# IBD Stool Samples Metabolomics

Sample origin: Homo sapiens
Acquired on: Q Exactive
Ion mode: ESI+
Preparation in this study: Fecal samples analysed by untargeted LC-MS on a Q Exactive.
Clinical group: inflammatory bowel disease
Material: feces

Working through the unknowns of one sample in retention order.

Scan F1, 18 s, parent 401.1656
59.050 (0.07) "C3H7O+"
69.034 (0.08) "C4H5O+"
81.034 (0.07) "C5H5O+"
84.081 (0.06)
85.029 (0.67) "C4H5O2+"
97.029 (1.00) "C5H5O2+"
98.032 (0.08)
99.044 (0.07) "C5H7O2+"
103.039 (0.06) "C4H7O3+"
113.060 (0.05) "C6H9O2+"
117.055 (0.07) "C5H9O3+"
127.039 (0.12) "C6H7O3+"
127.076 (0.08) "C7H11O2+"
143.071 (0.85) "C7H11O3+"
144.074 (0.07)
145.050 (0.09) "C6H9O4+"
185.081 (0.11) "C9H13O4+"
203.092 (0.13) "C9H15O5+"
ID: Likely formula C15H28O12 ([M+H]+, ion C15H29O12+).

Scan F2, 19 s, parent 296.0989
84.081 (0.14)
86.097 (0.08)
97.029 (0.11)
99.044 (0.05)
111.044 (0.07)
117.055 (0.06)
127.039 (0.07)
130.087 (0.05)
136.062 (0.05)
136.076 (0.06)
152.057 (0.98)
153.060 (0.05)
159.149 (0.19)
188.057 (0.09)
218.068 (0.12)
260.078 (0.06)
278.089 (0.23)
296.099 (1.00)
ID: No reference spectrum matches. Formula candidates: C11H14N5O5+ (score 0.66, explains 89%); C11H22NO4S2+ (score 0.09, explains 86%). If right, neutral C11H13N5O5, [M+H]+. Assuming C11H14N5O5+: main product ions: 278.089 C11H12N5O4+, 260.078 C11H10N5O3+, 218.068 C9H8N5O2+, 188.057 C8H6N5O+, 152.057 C5H6N5O+, 136.076 C8H10NO+, 136.062 C5H6N5+, 127.039 C6H7O3+, 117.055 C5H9O3+, 111.044 C6H7O2+, 99.044 C5H7O2+, 97.029 C5H5O2+, 84.081 C5H10N+. Mass differences fit H2O to 278.089.

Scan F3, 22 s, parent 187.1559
72.081 (0.41) "C4H10N+"
84.045 (0.32) "C4H6NO+"
84.081 (0.07) "C5H10N+"
86.097 (0.70) "C5H12N+"
100.076 (0.10) "C5H10NO+"
114.103 (0.10) "C5H12N3+"
115.087 (0.15) "C5H11N2O+"
124.076 (0.07)
127.123 (0.41) "C7H15N2+"
128.107 (0.98) "C7H14NO+"
129.111 (0.07)
130.087 (0.07)
142.087 (0.11)
142.123 (0.11)
145.134 (0.07) "C7H17N2O+"
170.081 (0.48)
170.129 (0.66) "C8H16N3O+"
187.156 (1.00) "precursor"
ID: Tentatively C3:0 Agmatine, CCC(=O)NCCCCNC(=N)N or a related isomer (C8H18N4O, [M+H]+).
Structure candidates for C8H18N4O [M+H]+, most likely first: C3:0 Agmatine, CCC(=O)NCCCCNC(=N)N 34% | not listed 66%

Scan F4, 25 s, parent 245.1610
70.065 (0.59) "C4H8N+"
72.081 (0.26) "C4H10N+"
84.081 (0.20) "C5H10N+"
86.097 (0.19) "C5H12N+"
100.076 (0.11) "C5H10NO+"
115.087 (0.13) "C5H11N2O+"
116.071 (0.17) "C5H10NO2+"
118.087 (0.13) "C5H12NO2+"
129.139 (0.10) "C7H17N2+"
158.093 (0.26) "C6H12N3O2+"
175.119 (0.19) "C6H15N4O2+"
183.113 (0.16) "C9H15N2O2+"
185.129 (0.11) "C9H17N2O2+"
186.113 (0.23) "C9H16NO3+"
200.129 (0.12)
228.134 (0.24) "C10H18N3O3+"
229.155 (0.14)
245.161 (1.00) "precursor"
ID: Tentatively C4:0 N-Acyl Arginine, CCCC(=O)NC(CCCNC(=N)N)C(=O)O or a related isomer (C10H20N4O3, [M+H]+). This structure is predicted, not taken from a compound database.
Structure candidates for C10H20N4O3 [M+H]+, most likely first: C4:0 N-Acyl Arginine, CCCC(=O)NC(CCCNC(=N)N)C(=O)O (in silico) 76% | not listed 24%

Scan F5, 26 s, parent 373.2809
70.066 (0.18) "C4H8N+"
72.081 (0.23) "C4H10N+"
84.045 (0.20) "C4H6NO+"
84.081 (0.54) "C5H10N+"
86.097 (1.00) "C5H12N+"
110.072 (0.16) "C5H8N3+"
118.087 (0.12) "C5H12NO2+"
129.103 (0.41) "C6H13N2O+"
130.050 (0.36) "C5H8NO3+"
130.087 (0.32) "C6H12NO2+"
134.045 (0.10) "C4H8NO4+"
147.077 (0.64) "C5H11N2O3+"
147.113 (0.60) "C6H15N2O2+"
199.181 (0.23) "C11H23N2O+"
201.124 (0.25) "C9H17N2O3+"
260.197 (0.14) "C12H26N3O3+"
357.177 (0.10)
373.282 (0.26) "precursor"
ID: Tentatively leucylisoleucyllysine, CCC(C)C(NC(=O)C(N)CC(C)C)C(=O)NC(CCCCN)C(=O)O or a related isomer (C18H36N4O4, [M+H]+). Class: Polypeptides.

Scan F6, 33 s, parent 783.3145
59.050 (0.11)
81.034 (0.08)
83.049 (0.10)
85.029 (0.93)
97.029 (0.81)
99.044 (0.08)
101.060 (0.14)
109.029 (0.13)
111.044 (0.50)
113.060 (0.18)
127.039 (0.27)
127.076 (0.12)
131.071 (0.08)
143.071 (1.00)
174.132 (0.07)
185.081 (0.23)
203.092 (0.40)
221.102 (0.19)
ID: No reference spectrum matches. Formula: undetermined. Low-mass fragments fit 143.071 C7H11O3+, 131.071 C6H11O3+, 127.076 C7H11O2+, 127.039 C6H7O3+, 113.060 C6H9O2+, 111.044 C6H7O2+, 109.029 C6H5O2+, 101.060 C5H9O2+, 99.044 C5H7O2+, 97.029 C5H5O2+, 85.029 C4H5O2+, 83.049 C5H7O+, 81.034 C5H5O+, 59.050 C3H7O+.

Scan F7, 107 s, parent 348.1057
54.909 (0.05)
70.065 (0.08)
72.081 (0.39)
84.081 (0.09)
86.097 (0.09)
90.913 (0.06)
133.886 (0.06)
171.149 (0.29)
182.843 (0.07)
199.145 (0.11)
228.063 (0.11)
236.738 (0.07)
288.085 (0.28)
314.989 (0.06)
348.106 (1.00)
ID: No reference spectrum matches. Formula: undetermined. Mass differences fit C2H4O2 to 288.085. Low-mass fragments fit 86.097 C5H12N+, 84.081 C5H10N+, 72.081 C4H10N+, 70.065 C4H8N+.

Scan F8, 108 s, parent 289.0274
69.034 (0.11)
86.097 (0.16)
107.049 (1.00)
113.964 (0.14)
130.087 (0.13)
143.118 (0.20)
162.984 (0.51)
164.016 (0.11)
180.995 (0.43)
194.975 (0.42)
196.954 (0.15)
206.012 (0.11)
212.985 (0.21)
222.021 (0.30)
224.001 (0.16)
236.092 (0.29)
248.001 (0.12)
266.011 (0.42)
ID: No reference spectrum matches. Formula: undetermined. Low-mass fragments fit 107.049 C7H7O+, 86.097 C5H12N+, 69.034 C4H5O+.

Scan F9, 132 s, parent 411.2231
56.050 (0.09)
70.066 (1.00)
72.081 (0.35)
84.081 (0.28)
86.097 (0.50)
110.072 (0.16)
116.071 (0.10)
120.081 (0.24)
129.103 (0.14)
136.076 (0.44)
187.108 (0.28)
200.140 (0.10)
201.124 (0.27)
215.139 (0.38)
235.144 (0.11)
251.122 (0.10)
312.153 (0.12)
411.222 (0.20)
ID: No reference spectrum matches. Formula: undetermined. Low-mass fragments fit 136.076 C8H10NO+, 129.103 C6H13N2O+, 120.081 C8H10N+, 116.071 C5H10NO2+, 110.072 C5H8N3+, 86.097 C5H12N+, 84.081 C5H10N+, 72.081 C4H10N+, 70.066 C4H8N+, 56.050 C3H6N+.

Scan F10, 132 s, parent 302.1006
70.066 (0.10) "C4H8N+"
72.081 (0.45) "C4H10N+"
84.081 (0.12) "C5H10N+"
86.097 (0.69) "C5H12N+"
118.087 (0.05) "C5H12NO2+"
129.102 (0.05) "C6H13N2O+"
130.087 (0.04) "C6H12NO2+"
132.102 (0.06) "C6H14NO2+"
143.118 (0.29) "C7H15N2O+"
157.134 (0.61) "C8H17N2O+"
171.113 (0.13) "C8H15N2O2+"
185.129 (0.13) "C9H17N2O2+"
195.092 (0.46)
203.140 (0.06)
207.092 (0.07)
285.124 (1.00)
286.127 (0.07)
302.100 (0.68) "precursor"
ID: Ion formula probably C12H20N3O2S2+. This scan alone may not settle the call.

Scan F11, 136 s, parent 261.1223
70.065 (0.63) "C4H8N+"
86.097 (0.04) "C5H12N+"
116.071 (1.00) "C5H10NO2+"
120.081 (0.83) "C8H10N+"
157.076 (0.04)
168.081 (0.04)
198.150 (0.06)
216.100 (0.04)
234.124 (0.06)
261.122 (0.10) "precursor"
ID: Likely cyclo(tyrosyl-prolyl), O=C1NC(Cc2ccc(O)cc2)C(=O)N2CCCC12 or a close isomer (C14H16N2O3, [M+H]+).
Structure candidates for C14H16N2O3 [M+H]+, most likely first: cyclo(tyrosyl-prolyl), O=C1NC(Cc2ccc(O)cc2)C(=O)N2CCCC12 71% | cyclo(-L-Phe-D-6-Hyp), O=C1C(Cc2ccccc2)N=C(O)C2(O)CCCN12 8% | 3S-hydroxylcyclo(S-Pro-S-Phe), O=C1NC(Cc2ccccc2)C(=O)N2C(O)CCC12 7% | cyclo(Phe-4-Hyp), O=C1C(Cc2ccccc2)N=C(O)C2CC(O)CN12 4% | not listed 10%

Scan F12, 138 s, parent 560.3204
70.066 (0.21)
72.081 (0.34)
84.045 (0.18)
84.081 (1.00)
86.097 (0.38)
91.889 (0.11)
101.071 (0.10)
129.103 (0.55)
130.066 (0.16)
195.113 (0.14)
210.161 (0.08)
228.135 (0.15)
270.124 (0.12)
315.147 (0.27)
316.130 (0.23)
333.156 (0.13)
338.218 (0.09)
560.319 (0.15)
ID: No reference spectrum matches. Formula: undetermined. Low-mass fragments fit 130.066 C9H8N+, 129.103 C6H13N2O+, 101.071 C4H9N2O+, 86.097 C5H12N+, 84.081 C5H10N+, 84.045 C4H6NO+, 72.081 C4H10N+, 70.066 C4H8N+.

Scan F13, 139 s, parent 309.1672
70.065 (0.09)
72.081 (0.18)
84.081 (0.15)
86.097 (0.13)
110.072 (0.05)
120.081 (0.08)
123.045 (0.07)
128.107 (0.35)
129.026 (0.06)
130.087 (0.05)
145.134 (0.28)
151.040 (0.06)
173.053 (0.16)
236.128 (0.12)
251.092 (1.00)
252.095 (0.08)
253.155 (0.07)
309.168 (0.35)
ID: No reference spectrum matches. Formula: undetermined. Low-mass fragments fit 145.134 C7H17N2O+, 128.107 C7H14NO+, 120.081 C8H10N+, 86.097 C5H12N+, 84.081 C5H10N+, 72.081 C4H10N+, 70.065 C4H8N+.

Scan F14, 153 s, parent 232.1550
62.061 (0.19) "C2H8NO+"
70.066 (0.54) "C4H8N+"
72.081 (0.42) "C4H10N+"
86.097 (0.31) "C5H12N+"
97.102 (0.09) "C7H13+"
120.081 (0.10) "C8H10N+"
125.096 (0.11) "C8H13O+"
135.081 (0.09) "C9H11O+"
135.117 (0.10) "C10H15+"
153.091 (0.58) "C9H13O2+"
181.087 (0.22)
186.092 (0.32)
196.134 (0.45) "C11H18NO2+"
197.137 (0.09)
199.097 (0.35)
208.955 (0.13)
214.134 (0.39)
214.144 (1.00) "C11H20NO3+"
ID: The ion is C11H22NO4+. This scan alone may not settle the call.

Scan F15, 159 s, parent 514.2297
56.050 (0.11) "C3H6N+"
70.066 (0.91) "C4H8N+"
72.081 (0.28) "C4H10N+"
84.081 (0.14) "C5H10N+"
86.097 (1.00) "C5H12N+"
110.072 (0.14) "C5H8N3+"
116.071 (0.09) "C5H10NO2+"
120.081 (0.18) "C8H10N+"
129.103 (0.12) "C6H13N2O+"
136.076 (0.76) "C8H10NO+"
142.048 (0.15) "C4H9NNaO3+"
187.108 (0.82) "C8H15N2O3+"
188.112 (0.10)
197.129 (0.12) "C10H17N2O2+"
300.192 (0.10) "C14H26N3O4+"
328.147 (0.31)
329.152 (0.10)
514.231 (0.22) "precursor"
ID: Likely formula C23H33N5O7 ([M+Na]+, ion C23H33N5NaO7+). Another ion of the same compound would help confirm this.

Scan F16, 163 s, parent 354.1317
58.066 (0.05) "C3H8N+"
70.065 (0.10) "C4H8N+"
72.081 (0.09) "C4H10N+"
84.081 (0.31) "C5H10N+"
86.097 (0.19) "C5H12N+"
116.071 (0.04) "C5H10NO2+"
120.081 (0.04) "C8H10N+"
123.044 (0.05) "C7H7O2+"
124.076 (0.05) "C7H10NO+"
130.087 (0.11) "C6H12NO2+"
156.081 (0.06) "C11H10N+"
178.087 (0.21) "C10H12NO2+"
187.145 (0.05)
206.082 (0.26) "C11H12NO3+"
210.092 (0.05) "C14H12NO+"
224.092 (0.19) "C11H14NO4+"
337.177 (0.25)
354.132 (1.00) "precursor"
ID: Likely formula C18H21NO5 ([M+Na]+, ion C18H21NNaO5+). Another ion of the same compound would help confirm this.

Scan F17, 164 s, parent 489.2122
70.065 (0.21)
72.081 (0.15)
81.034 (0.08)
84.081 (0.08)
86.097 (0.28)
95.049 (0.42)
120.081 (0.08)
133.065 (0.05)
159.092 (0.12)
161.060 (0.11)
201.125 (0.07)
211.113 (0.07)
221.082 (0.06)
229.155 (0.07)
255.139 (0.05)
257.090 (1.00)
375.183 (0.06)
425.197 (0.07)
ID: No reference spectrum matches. Formula: undetermined. Low-mass fragments fit 159.092 C10H11N2+, 120.081 C8H10N+, 95.049 C6H7O+, 86.097 C5H12N+, 84.081 C5H10N+, 81.034 C5H5O+, 72.081 C4H10N+, 70.065 C4H8N+.

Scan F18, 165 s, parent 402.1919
70.066 (0.10) "C4H8N+"
72.081 (0.15) "C4H10N+"
73.029 (0.15) "C3H5O2+"
84.081 (0.07) "C5H10N+"
86.097 (0.38) "C5H12N+"
107.049 (0.23) "C7H7O+"
121.029 (0.12) "C7H5O2+"
129.103 (0.07)
165.055 (1.00) "C9H9O3+"
166.058 (0.10)
193.050 (0.50) "C10H9O4+"
194.053 (0.06)
237.076 (0.52) "C12H13O5+"
238.080 (0.07)
257.081 (0.08) "C15H13O4+"
343.118 (0.90) "C19H19O6+"
344.122 (0.22)
402.194 (0.25) "precursor"
ID: Ion formula probably C22H28NO6+.

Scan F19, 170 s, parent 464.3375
70.066 (0.19) "C4H8N+"
72.081 (0.11) "C4H10N+"
86.097 (0.47) "C5H12N+"
91.889 (0.08)
110.072 (0.08)
120.081 (0.35) "C8H10N+"
127.039 (0.05) "C6H7O3+"
128.071 (0.14) "C6H10NO2+"
136.076 (0.14) "C8H10NO+"
143.118 (0.11)
155.801 (0.06)
180.103 (0.11) "C10H14NO2+"
217.079 (0.06)
249.123 (0.07)
263.140 (0.08)
302.151 (0.08)
446.327 (1.00) "C27H44NO4+"
447.331 (0.36)
ID: Likely formula C27H45NO5 ([M+H]+, ion C27H46NO5+).
Structure candidates for C27H45NO5 [M+H]+, most likely first: CC1CCC2N(C1)CC1C(C(O)CC3(O)C1CC1C3CC(O)C3CC(O)CCC31C)C2(C)O 18% | not listed 82%

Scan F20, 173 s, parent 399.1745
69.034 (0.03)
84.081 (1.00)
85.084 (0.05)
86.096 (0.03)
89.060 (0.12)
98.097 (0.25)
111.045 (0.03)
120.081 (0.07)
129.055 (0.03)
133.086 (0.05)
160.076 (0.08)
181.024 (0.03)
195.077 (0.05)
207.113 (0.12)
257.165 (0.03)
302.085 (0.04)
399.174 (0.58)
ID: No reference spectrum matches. Formula candidates: C22H27N2O3S+ (score 0.73, explains 89%). If right, neutral C22H26N2O3S, [M+H]+. Assuming C22H27N2O3S+: assigned ions: 302.085 C16H16NO3S+, 207.113 C11H15N2O2+, 195.077 C9H11N2O3+, 160.076 C10H10NO+, 120.081 C8H10N+, 98.097 C6H12N+, 84.081 C5H10N+.

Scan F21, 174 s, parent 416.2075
70.066 (0.21) "C4H8N+"
72.081 (0.18) "C4H10N+"
84.081 (0.14) "C5H10N+"
86.097 (0.89) "C5H12N+"
91.889 (0.11)
111.044 (0.14) "C6H7O2+"
120.081 (0.11) "C8H10N+"
129.055 (0.11) "C6H9O3+"
141.103 (0.11)
147.066 (0.15) "C6H11O4+"
181.024 (0.39)
185.166 (0.21)
188.071 (0.15) "C11H10NO2+"
201.113 (0.11) "C10H17O4+"
205.097 (0.14)
213.160 (0.12)
357.134 (1.00) "C20H21O6+"
358.137 (0.18)
ID: Ion formula probably C23H30NO6+. This scan alone may not settle the call.

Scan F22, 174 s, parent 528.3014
70.066 (0.09) "C4H8N+"
72.081 (0.05) "C4H10N+"
81.034 (0.05) "C5H5O+"
84.081 (0.05) "C5H10N+"
86.097 (0.08) "C5H12N+"
100.076 (0.07) "C5H10NO+"
120.081 (0.05) "C8H10N+"
128.071 (0.71) "C6H10NO2+"
140.108 (0.06) "C8H14NO+"
161.133 (0.05) "C12H17+"
180.103 (0.06) "C10H14NO2+"
255.211 (0.06) "C19H27+"
412.322 (0.89)
413.325 (0.25)
430.332 (0.42) "C27H44NO3+"
431.335 (0.13)
510.290 (1.00) "C27H44NO6S+"
511.294 (0.35)
ID: Ion formula probably C27H46NO7S+.

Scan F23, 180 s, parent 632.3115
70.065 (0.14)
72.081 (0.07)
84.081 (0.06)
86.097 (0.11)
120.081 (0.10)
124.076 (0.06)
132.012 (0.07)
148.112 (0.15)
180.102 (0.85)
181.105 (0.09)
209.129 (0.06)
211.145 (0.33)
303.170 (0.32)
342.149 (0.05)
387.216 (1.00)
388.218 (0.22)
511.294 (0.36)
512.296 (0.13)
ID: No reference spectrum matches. Formula: undetermined. Low-mass fragments fit 148.112 C10H14N+, 124.076 C7H10NO+, 120.081 C8H10N+, 86.097 C5H12N+, 84.081 C5H10N+, 72.081 C4H10N+, 70.065 C4H8N+.

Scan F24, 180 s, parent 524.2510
70.065 (0.14) "C4H8N+"
95.013 (0.34) "C5H3O2+"
95.049 (0.57) "C6H7O+"
105.070 (0.16) "C8H9+"
121.065 (0.17) "C8H9O+"
133.065 (0.27) "C9H9O+"
145.065 (0.14) "C10H9O+"
147.081 (0.17) "C10H11O+"
157.101 (0.14) "C12H13+"
159.081 (0.21) "C11H11O+"
161.060 (1.00) "C10H9O2+"
171.117 (0.12) "C13H15+"
175.076 (0.14) "C11H11O2+"
180.102 (0.16) "C10H14NO2+"
183.117 (0.12) "C14H15+"
201.128 (0.15) "C14H17O+"
229.123 (0.16) "C15H17O2+"
369.170 (0.12)
ID: Ion formula probably C26H38NO10+. Another ion of the same compound would help confirm this.

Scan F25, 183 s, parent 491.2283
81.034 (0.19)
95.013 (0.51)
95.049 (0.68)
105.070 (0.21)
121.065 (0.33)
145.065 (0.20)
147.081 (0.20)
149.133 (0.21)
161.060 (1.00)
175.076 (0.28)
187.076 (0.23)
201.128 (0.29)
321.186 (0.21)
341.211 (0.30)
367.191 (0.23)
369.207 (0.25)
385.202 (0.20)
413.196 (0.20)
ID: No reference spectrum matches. Formula: undetermined. Low-mass fragments fit 149.133 C11H17+, 121.065 C8H9O+, 105.070 C8H9+, 95.049 C6H7O+, 95.013 C5H3O2+, 81.034 C5H5O+.
